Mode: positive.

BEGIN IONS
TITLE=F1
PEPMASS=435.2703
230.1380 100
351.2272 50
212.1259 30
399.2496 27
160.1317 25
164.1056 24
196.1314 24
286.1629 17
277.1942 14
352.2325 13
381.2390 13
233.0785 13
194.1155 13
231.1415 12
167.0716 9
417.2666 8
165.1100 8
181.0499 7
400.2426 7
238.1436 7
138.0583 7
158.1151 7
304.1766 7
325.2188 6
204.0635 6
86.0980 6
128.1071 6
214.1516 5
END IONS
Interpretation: Mass differences fit 2 H2O to 399.2496, 3 H2O to 381.2390. Elutes at 253 s.

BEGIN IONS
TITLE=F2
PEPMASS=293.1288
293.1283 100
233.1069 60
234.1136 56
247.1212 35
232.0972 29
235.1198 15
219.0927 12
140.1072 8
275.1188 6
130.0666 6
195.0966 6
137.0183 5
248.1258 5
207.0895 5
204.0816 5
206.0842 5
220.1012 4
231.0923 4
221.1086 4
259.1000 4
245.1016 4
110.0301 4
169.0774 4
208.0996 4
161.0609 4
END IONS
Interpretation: Mass differences fit H2O to 275.1188, C2H4O2 to 233.1069. Elutes at 256 s.

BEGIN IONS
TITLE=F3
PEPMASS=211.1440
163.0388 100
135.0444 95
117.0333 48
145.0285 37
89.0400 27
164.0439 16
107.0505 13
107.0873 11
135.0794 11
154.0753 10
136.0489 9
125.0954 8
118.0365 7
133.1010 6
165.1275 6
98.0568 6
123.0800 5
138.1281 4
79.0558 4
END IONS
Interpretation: Tentative composition C11H19N2O2+. Much of the strong signal is not assigned to this ion. Elutes at 277 s.

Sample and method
Source given for the study: food metagenome
Acquired on: maXis
Run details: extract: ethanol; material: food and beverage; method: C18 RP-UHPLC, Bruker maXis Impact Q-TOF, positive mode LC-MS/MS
Title: Global Foodomics dataset 3500
Keywords: food
